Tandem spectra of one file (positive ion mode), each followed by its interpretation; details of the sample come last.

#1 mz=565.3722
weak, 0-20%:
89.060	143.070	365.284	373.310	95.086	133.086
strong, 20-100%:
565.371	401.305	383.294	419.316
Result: Ion formula probably C30H54NaO8+. This ion alone may not settle the call. It comes off at 7.8 min.

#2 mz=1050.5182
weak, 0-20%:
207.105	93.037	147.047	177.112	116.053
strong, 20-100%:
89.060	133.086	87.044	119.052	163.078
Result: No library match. No formula scored well. Fragments with one fitting formula: 133.086 C6H13O3+, 89.060 C4H9O2+, 87.044 C4H7O2+. Commonly read as 133.086 (polyethylene glycol unit), 89.060 (polyethylene glycol unit), though other structures fit. It comes off at 8.1 min.

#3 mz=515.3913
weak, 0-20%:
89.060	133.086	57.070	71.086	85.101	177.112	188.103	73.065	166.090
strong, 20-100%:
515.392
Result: [M+Na]+ of C27H56O7; a weak lead is CCCCCCCCCCCCCCCOCCOCCOCCOCCOCCOCCO or something close to it. Likely class: Organooxygen compounds. This ion alone may not settle the call. It comes off at 8.4 min.
Assigned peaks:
  57.070: C4H9+
  71.086: C5H11+
  73.065: C4H9O+
  85.101: C6H13+
  515.392: precursor

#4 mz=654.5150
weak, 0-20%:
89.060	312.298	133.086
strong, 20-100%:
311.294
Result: [M+NH4]+ of C34H68O10; probably CCCCCCCCCCCCCCCCCC(=O)OCCOCCOCCOCCOCCOCCOCCOCCO or a near isomer. Likely class: Fatty Acyls. It comes off at 9.0 min.
Structure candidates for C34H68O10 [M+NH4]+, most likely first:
  CCCCCCCCCCCCCCCCCC(=O)OCCOCCOCCOCCOCCOCCOCCOCCO (0.74)
  other (0.26)
Assigned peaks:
  311.294: C20H39O2+

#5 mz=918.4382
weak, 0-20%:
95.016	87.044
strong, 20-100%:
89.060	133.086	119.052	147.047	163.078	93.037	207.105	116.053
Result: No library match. No formula scored well. Fragments with one fitting formula: 133.086 C6H13O3+, 89.060 C4H9O2+, 87.044 C4H7O2+. Commonly read as 133.086 (polyethylene glycol unit), 89.060 (polyethylene glycol unit), though other structures fit. It comes off at 8.1 min.

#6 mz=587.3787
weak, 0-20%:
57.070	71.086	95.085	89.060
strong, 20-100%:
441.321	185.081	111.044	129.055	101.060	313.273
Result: Ion formula probably C31H55O10+. It comes off at 8.2 min.
Assigned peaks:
  57.070: C4H9+
  71.086: C5H11+
  89.060: C4H9O2+
  95.085: C7H11+
  101.060: C5H9O2+
  111.044: C6H7O2+
  129.055: C6H9O3+
  185.081: C9H13O4+
  313.273: C19H37O3+
  441.321: C25H45O6+ (C6H10O4 lost)

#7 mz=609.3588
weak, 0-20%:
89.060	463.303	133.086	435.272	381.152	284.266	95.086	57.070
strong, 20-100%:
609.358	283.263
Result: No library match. Candidate ion formulas, none certain: C31H54NaO10+, score 0.10. Fragments with one fitting formula: 133.086 C6H13O3+, 95.086 C7H11+, 89.060 C4H9O2+, 57.070 C4H9+. Commonly read as 133.086 (polyethylene glycol unit), 89.060 (polyethylene glycol unit), though other structures fit. It comes off at 8.0 min.

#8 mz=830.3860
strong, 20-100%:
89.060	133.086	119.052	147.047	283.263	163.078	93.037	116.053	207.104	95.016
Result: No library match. No formula scored well. Fragments with one fitting formula: 133.086 C6H13O3+, 89.060 C4H9O2+. Commonly read as 133.086 (polyethylene glycol unit), 89.060 (polyethylene glycol unit), though other structures fit. It comes off at 8.2 min.

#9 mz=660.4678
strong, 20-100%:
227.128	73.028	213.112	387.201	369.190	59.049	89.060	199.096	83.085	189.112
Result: Ion formula probably C35H66NO10+. It comes off at 8.8 min.
Assigned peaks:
  59.049: C3H7O+
  73.028: C3H5O2+
  83.085: C6H11+
  189.112: C9H17O4+
  199.096: C10H15O4+
  213.112: C11H17O4+
  227.128: C12H19O4+
  387.201: C19H31O8+

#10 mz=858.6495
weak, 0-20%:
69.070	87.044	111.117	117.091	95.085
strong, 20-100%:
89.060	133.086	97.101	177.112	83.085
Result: Likely formula C44H88O14 ([M+NH4]+, ion C44H92NO14+). It comes off at 8.7 min.
Structure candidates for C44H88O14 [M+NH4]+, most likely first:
  CCCCCCCCC=CCCCCCCCCOCCOCCOCCOCCOCCOCCOCCOCCOCCOCCOCCOCCOCCO (in silico) (0.14)
  other (0.86)
Assigned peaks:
  69.070: C5H9+
  83.085: C6H11+
  87.044: C4H7O2+
  89.060: C4H9O2+
  95.085: C7H11+
  97.101: C7H13+
  111.117: C8H15+
  117.091: C6H13O2+
  133.086: C6H13O3+
  177.112: C8H17O4+

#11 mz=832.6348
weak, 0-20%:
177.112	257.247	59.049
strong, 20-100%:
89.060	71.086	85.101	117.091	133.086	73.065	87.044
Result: [M+NH4]+ of C42H86O14; a weak lead is CCCCCCCCCCCCCCCCOCCOCCOCCOCCOCCOCCOCCOCCOCCOCCOCCOCCOCCO or something close to it. Likely class: Organooxygen compounds. It comes off at 8.1 min.
Assigned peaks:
  59.049: C3H7O+
  71.086: C5H11+
  73.065: C4H9O+
  85.101: C6H13+
  87.044: C4H7O2+
  89.060: C4H9O2+
  117.091: C6H13O2+
  133.086: C6H13O3+
  177.112: C8H17O4+
  257.247: C16H33O2+

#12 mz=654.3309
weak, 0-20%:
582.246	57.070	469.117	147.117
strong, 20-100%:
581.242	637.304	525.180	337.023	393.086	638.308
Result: [M+NH4]+ of C33H50O8P2; best candidate, uncertain: CC(C)(C)c1ccc(OP2(=O)OCC3(CO2)COP(=O)(Oc2ccc(C(C)(C)C)cc2C(C)(C)C)OC3)c(C(C)(C)C)c1. Likely class: Organic phosphoric acids and derivatives. It comes off at 8.3 min.
Structure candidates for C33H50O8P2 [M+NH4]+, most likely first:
  CC(C)(C)c1ccc(OP2(=O)OCC3(CO2)COP(=O)(Oc2ccc(C(C)(C)C)cc2C(C)(C)C)OC3)c(C(C)(C)C)c1 (0.64)
  other (0.36)
Assigned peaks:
  57.070: C4H9+
  147.117: C11H15+
  337.023: C11H15O8P2+
  393.086: C15H23O8P2+
  469.117: C21H27O8P2+ (C12H27N lost)
  525.180: C25H35O8P2+ (C8H19N lost)
  581.242: C29H43O8P2+ (C4H11N lost)
  637.304: C33H51O8P2+ (NH3 lost)

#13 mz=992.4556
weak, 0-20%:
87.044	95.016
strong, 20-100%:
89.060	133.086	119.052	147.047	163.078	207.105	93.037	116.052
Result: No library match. No formula scored well. Fragments with one fitting formula: 133.086 C6H13O3+, 89.060 C4H9O2+, 87.044 C4H7O2+. Commonly read as 133.086 (polyethylene glycol unit), 89.060 (polyethylene glycol unit), though other structures fit. It comes off at 8.8 min.

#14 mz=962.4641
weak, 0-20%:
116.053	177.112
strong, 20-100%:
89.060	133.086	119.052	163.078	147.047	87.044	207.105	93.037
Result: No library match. No formula scored well. Fragments with one fitting formula: 133.086 C6H13O3+, 89.060 C4H9O2+, 87.044 C4H7O2+. Commonly read as 133.086 (polyethylene glycol unit), 89.060 (polyethylene glycol unit), though other structures fit. It comes off at 8.1 min.

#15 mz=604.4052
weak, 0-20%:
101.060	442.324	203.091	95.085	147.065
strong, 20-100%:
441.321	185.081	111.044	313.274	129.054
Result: Ion formula probably C31H58NO10+. It comes off at 8.2 min.
Assigned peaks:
  95.085: C7H11+
  101.060: C5H9O2+
  111.044: C6H7O2+
  129.054: C6H9O3+
  147.065: C6H11O4+
  185.081: C9H13O4+
  203.091: C9H15O5+
  313.274: C19H37O3+
  441.321: C25H45O6+ (C6H13NO4 lost)

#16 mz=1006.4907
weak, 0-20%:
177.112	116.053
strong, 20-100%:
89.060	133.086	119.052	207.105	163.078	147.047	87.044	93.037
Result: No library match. No formula scored well. Fragments with one fitting formula: 133.086 C6H13O3+, 89.060 C4H9O2+, 87.044 C4H7O2+. Commonly read as 133.086 (polyethylene glycol unit), 89.060 (polyethylene glycol unit), though other structures fit. It comes off at 8.1 min.

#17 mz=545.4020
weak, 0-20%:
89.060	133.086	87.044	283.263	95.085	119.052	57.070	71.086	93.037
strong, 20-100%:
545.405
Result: Likely formula C28H58O8 ([M+Na]+, ion C28H58NaO8+). This ion alone may not settle the call. It comes off at 7.9 min.
Assigned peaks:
  57.070: C4H9+
  71.086: C5H11+
  87.044: C4H7O2+
  95.085: C7H11+
  283.263: C18H35O2+
  545.405: precursor

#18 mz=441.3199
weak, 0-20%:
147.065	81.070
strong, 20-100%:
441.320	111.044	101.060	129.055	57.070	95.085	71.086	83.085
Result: Ion formula probably C25H45O6+. It comes off at 8.0 min.
Assigned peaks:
  57.070: C4H9+
  71.086: C5H11+
  81.070: C6H9+
  83.085: C6H11+
  95.085: C7H11+
  101.060: C5H9O2+
  111.044: C6H7O2+
  129.055: C6H9O3+
  147.065: C6H11O4+
  441.320: precursor

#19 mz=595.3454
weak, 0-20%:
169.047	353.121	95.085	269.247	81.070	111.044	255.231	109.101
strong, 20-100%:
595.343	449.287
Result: Ion formula probably C30H52NaO10+. It comes off at 7.9 min.
Assigned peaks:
  81.070: C6H9+
  95.085: C7H11+
  109.101: C8H13+
  111.044: C6H7O2+
  169.047: C6H10NaO4+
  255.231: C16H31O2+
  269.247: C17H33O2+
  353.121: C15H22NaO8+
  449.287: C24H42NaO6+ (C6H10O4 lost)
  595.343: precursor

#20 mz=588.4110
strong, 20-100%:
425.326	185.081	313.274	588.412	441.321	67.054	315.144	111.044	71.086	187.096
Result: Ion formula probably C31H58NO9+. It comes off at 8.7 min.
Assigned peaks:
  67.054: C5H7+
  71.086: C5H11+
  111.044: C6H7O2+
  185.081: C9H13O4+
  187.096: C9H15O4+
  313.274: C19H37O3+
  315.144: C15H23O7+
  425.326: C25H45O5+ (C6H13NO4 lost)
  441.321: C25H45O6+ (C6H13NO3 lost)
  588.412: precursor

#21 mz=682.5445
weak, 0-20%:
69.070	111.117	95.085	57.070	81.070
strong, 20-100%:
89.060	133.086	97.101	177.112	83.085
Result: [M+NH4]+ of C36H72O10; a weak lead is CCCCCCCCC=CCCCCCCCCOCCOCCOCCOCCOCCOCCOCCOCCOCCO or something close to it. Likely class: Organooxygen compounds. It comes off at 8.8 min.
Structure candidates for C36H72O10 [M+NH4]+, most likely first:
  CCCCCCCCC=CCCCCCCCCOCCOCCOCCOCCOCCOCCOCCOCCOCCO (0.58)
  other (0.42)
Assigned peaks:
  57.070: C4H9+
  69.070: C5H9+
  81.070: C6H9+
  83.085: C6H11+
  95.085: C7H11+
  97.101: C7H13+
  111.117: C8H15+

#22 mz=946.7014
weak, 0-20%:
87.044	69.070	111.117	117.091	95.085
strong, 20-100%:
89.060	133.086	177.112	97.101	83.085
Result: [M+NH4]+ of C48H96O16; a weak lead is CCCCCCCCC=CCCCCCCCCOCCOCCOCCOCCOCCOCCOCCOCCOCCOCCOCCOCCOCCOCCOCCO or something close to it. It comes off at 8.7 min.
Structure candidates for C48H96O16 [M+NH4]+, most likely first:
  CCCCCCCCC=CCCCCCCCCOCCOCCOCCOCCOCCOCCOCCOCCOCCOCCOCCOCCOCCOCCOCCO (0.38)
  other (0.62)
Assigned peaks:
  69.070: C5H9+
  83.085: C6H11+
  87.044: C4H7O2+
  89.060: C4H9O2+
  95.085: C7H11+
  97.101: C7H13+
  111.117: C8H15+
  117.091: C6H13O2+
  133.086: C6H13O3+
  177.112: C8H17O4+

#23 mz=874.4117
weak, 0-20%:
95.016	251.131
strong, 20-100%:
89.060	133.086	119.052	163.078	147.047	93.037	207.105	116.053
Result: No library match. No formula scored well. Fragments with one fitting formula: 133.086 C6H13O3+, 89.060 C4H9O2+. Commonly read as 133.086 (polyethylene glycol unit), 89.060 (polyethylene glycol unit), though other structures fit. It comes off at 8.2 min.

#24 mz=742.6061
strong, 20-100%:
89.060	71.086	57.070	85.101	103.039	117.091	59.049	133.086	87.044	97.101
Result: Likely formula C39H80O11 ([M+NH4]+, ion C39H84NO11+). Likely class: Organooxygen compounds. It comes off at 9.2 min.
Structure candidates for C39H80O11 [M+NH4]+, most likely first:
  CCCCCCCCCCCCOCCOCCOCCOCCOCCOCCOCCOCCOCCOCCOCCCCCCC (0.05)
  CCCCCCCCCCCCOCCOCCOCCOCC(C)OCC(C)OCC(C)OCC(C)OCC(C)OCC(C)OCC(C)O (in silico) (0.05)
  CCCCCCCCCCCCOCC(C)OCC(C)OCC(C)OCC(C)OCC(C)OCC(C)OCC(C)OCCOCCOCCO (in silico) (0.03)
  other (0.87)
Assigned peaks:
  57.070: C4H9+
  59.049: C3H7O+
  71.086: C5H11+
  85.101: C6H13+
  87.044: C4H7O2+
  97.101: C7H13+
  103.039: C4H7O3+
  117.091: C6H13O2+

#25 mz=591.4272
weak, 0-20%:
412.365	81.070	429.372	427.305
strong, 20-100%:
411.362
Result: [M+H]+ of C35H58O7; a weak lead is CCC(CCC(C)C1CCC2C3C(=O)C=C4CC(OC5OC(CO)C(O)C(O)C5O)CCC4(C)C3CCC12C)C(C)C or something close to it. Likely class: Steroids and steroid derivatives. It comes off at 7.9 min.
Structure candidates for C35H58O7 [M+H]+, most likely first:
  CCC(CCC(C)C1CCC2C3C(=O)C=C4CC(OC5OC(CO)C(O)C(O)C5O)CCC4(C)C3CCC12C)C(C)C (0.66)
  other (0.34)
Assigned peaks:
  81.070: C6H9+
  411.362: C29H47O+ (C6H12O6 lost)
  427.305: C24H43O6+ (C11H16O lost)
  429.372: C29H49O2+ (C6H10O5 lost)

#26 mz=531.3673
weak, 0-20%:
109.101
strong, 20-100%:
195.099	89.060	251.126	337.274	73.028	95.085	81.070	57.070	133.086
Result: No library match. No formula scored well. Fragments with one fitting formula: 133.086 C6H13O3+, 109.101 C8H13+, 95.085 C7H11+, 89.060 C4H9O2+, 81.070 C6H9+, 73.028 C3H5O2+, 57.070 C4H9+. Commonly read as 133.086 (polyethylene glycol unit), 89.060 (polyethylene glycol unit), though other structures fit. It comes off at 8.8 min.

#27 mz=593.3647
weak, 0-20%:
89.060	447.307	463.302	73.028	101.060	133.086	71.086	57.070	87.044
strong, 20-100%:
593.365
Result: Ion formula probably C31H54NaO9+. It comes off at 8.7 min.
Assigned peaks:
  57.070: C4H9+
  71.086: C5H11+
  73.028: C3H5O2+
  87.044: C4H7O2+
  101.060: C5H9O2+
  447.307: C25H44NaO5+ (C6H10O4 lost)
  463.302: C25H44NaO6+ (C6H10O3 lost)
  593.365: precursor

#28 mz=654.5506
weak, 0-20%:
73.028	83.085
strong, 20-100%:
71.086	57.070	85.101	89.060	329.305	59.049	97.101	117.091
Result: [M+NH4]+ of C35H72O9; a weak lead is CCCCCCCCCCCCCCOCC(C)OCC(C)OCC(C)OCC(C)OCC(C)OCCOCCOCCO or something close to it. It comes off at 9.4 min.
Structure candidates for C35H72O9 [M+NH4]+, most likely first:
  CCCCCCCCCCCCCCOCC(C)OCC(C)OCC(C)OCC(C)OCC(C)OCCOCCOCCO (0.33)
  CCCCCCCCCCCCCCCOCC(C)OCC(C)OCC(C)OCC(C)OCCOCCOCCOCCO (0.10)
  CCCCCCCCCCCCCOCC(C)OCC(C)OCC(C)OCC(C)OCC(C)OCC(C)OCCOCCO (0.07)
  other (0.50)
Assigned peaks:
  57.070: C4H9+
  59.049: C3H7O+
  71.086: C5H11+
  73.028: C3H5O2+
  83.085: C6H11+
  85.101: C6H13+
  97.101: C7H13+
  117.091: C6H13O2+
  329.305: C20H41O3+

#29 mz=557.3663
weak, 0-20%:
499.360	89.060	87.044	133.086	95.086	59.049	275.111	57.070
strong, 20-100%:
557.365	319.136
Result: [M+Na]+ of C28H54O9; a weak lead is CCCCCCCCCCCCCCCC(=O)OCCOCCOCCOCCOCCOCC(=O)O or something close to it. This scan alone may not settle the call. It comes off at 8.3 min.
Structure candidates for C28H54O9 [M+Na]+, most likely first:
  CCCCCCCCCCCCCCCC(=O)OCCOCCOCCOCCOCCOCC(=O)O (0.69)
  other (0.31)
Assigned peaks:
  57.070: C4H9+
  59.049: C3H7O+
  87.044: C4H7O2+
  89.060: C4H9O2+
  95.086: C7H11+
  133.086: C6H13O3+
  275.111: C10H20NaO7+
  319.136: C12H24NaO8+
  499.360: C26H52NaO7+ (C2H2O2 lost)
  557.365: precursor

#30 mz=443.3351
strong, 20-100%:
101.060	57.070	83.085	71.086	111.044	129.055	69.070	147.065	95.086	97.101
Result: Ion formula probably C23H48NaO6+. This ion alone may not settle the call. It comes off at 7.8 min.
Assigned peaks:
  57.070: C4H9+
  69.070: C5H9+
  71.086: C5H11+
  83.085: C6H11+
  95.086: C7H11+
  97.101: C7H13+
  101.060: C5H9O2+
  111.044: C6H7O2+
  129.055: C6H9O3+
  147.065: C6H11O4+

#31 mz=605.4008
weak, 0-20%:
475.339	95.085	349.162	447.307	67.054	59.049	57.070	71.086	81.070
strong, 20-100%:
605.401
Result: Ion formula probably C33H58NaO8+. It comes off at 9.3 min.
Assigned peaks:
  57.070: C4H9+
  59.049: C3H7O+
  67.054: C5H7+
  71.086: C5H11+
  81.070: C6H9+
  95.085: C7H11+
  349.162: C17H26NaO6+
  447.307: C25H44NaO5+ (C8H14O3 lost)
  475.339: C27H48NaO5+ (C6H10O3 lost)
  605.401: precursor

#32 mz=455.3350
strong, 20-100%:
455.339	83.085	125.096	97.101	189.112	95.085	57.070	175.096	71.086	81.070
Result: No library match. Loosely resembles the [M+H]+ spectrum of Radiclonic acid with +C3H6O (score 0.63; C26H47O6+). Candidate ion formulas, none certain: C26H47O6+, score 0.49. Fragments with one fitting formula: 125.096 C8H13O+, 97.101 C7H13+, 95.085 C7H11+, 83.085 C6H11+, 81.070 C6H9+, 71.086 C5H11+, 57.070 C4H9+. It comes off at 8.1 min.

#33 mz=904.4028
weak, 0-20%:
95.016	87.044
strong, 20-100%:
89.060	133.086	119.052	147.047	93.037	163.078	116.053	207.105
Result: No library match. No formula scored well. Fragments with one fitting formula: 133.086 C6H13O3+, 89.060 C4H9O2+, 87.044 C4H7O2+. Commonly read as 133.086 (polyethylene glycol unit), 89.060 (polyethylene glycol unit), though other structures fit. It comes off at 8.8 min.

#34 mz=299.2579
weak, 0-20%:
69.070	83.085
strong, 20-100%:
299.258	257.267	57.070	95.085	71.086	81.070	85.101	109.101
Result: Composition C18H35O3+; not identified further. It comes off at 7.7 min.
Structure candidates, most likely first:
  FA 18:1+1O, CCCCCCCCC1OC1CCCCCCCC(=O)O as [M+H]+ (0.11)
  6,7-dihydroxyoctadecanoic acid, CCCCCCCCCCCC(O)C(O)CCCCC(=O)O as [M+H-H2O]+ (0.04)
  2,12-dihydroxyoctadecanoic acid, CCCCCCC(O)CCCCCCCCCC(O)C(=O)O as [M+H-H2O]+ (0.04)
  other (0.81)
Assigned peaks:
  57.070: C4H9+
  69.070: C5H9+
  71.086: C5H11+
  81.070: C6H9+
  83.085: C6H11+
  85.101: C6H13+
  95.085: C7H11+
  109.101: C8H13+ (C10H22O3 lost)
  299.258: precursor

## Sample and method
Source given for the study: built environment
Mass spectrometer: Q Exactive
Setting: research building
Surface location: elevator_callButton
Method: C18 positive ESI Q Exactive Plus
Extract: 50% ethanol
Material: plastic surface swab
Title: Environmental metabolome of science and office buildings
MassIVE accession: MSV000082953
